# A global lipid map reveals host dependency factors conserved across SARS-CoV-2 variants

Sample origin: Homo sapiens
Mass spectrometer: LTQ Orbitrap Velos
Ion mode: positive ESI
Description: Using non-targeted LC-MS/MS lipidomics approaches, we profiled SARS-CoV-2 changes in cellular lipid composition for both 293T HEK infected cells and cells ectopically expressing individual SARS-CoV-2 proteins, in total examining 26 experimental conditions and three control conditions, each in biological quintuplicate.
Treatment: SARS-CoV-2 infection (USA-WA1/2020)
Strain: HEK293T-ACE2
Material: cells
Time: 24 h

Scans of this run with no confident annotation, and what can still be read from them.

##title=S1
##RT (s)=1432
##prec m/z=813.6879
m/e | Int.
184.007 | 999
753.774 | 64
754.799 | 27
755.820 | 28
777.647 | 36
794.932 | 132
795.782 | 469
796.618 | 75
Ion formula C47H94N2O6P+; adduct and structure open. This scan alone may not settle the call.

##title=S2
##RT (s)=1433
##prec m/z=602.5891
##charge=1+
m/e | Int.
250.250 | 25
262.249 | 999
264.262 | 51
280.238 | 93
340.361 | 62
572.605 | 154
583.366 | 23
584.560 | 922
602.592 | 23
Ion formula C40H76NO2+; adduct and structure open. This scan alone may not settle the call. Much of the strong signal is not assigned to this ion.

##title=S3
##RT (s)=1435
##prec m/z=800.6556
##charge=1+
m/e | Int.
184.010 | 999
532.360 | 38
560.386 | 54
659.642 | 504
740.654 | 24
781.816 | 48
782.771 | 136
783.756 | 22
Best ion formula, uncertain: C46H91NO7P+. Much of the strong signal is not assigned to this ion.

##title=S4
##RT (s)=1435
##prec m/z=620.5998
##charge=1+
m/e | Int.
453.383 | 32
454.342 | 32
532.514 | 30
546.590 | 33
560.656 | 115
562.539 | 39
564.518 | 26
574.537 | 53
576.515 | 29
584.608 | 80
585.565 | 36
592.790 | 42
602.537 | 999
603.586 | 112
Reads as inorganic or metal-containing ion. Estimated probability 0.65.

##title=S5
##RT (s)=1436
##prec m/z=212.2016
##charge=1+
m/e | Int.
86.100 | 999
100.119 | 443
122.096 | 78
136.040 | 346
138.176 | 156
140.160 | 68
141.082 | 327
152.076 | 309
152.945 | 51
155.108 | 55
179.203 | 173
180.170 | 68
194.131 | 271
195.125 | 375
Best ion formula, uncertain: C13H26NO+. Much of the strong signal is not assigned to this ion.

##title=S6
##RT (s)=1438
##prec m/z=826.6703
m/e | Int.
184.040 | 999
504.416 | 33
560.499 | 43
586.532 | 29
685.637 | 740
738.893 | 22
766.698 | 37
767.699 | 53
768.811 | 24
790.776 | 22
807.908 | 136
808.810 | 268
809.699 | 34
Best ion formula, uncertain: C48H93NO7P+. This scan alone may not settle the call.

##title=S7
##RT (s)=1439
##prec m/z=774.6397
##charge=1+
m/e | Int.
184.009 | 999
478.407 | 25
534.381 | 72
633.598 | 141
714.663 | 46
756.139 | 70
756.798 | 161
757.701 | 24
Best ion formula, uncertain: C44H89NO7P+. This scan alone may not settle the call.

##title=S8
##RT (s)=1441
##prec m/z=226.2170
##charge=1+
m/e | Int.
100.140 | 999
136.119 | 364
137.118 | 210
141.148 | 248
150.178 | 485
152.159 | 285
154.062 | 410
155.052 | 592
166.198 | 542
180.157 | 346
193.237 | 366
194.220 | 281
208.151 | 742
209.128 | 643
Best ion formula, uncertain: C14H28NO+. Another ion of the same compound would help confirm this. Much of the strong signal is not assigned to this ion.
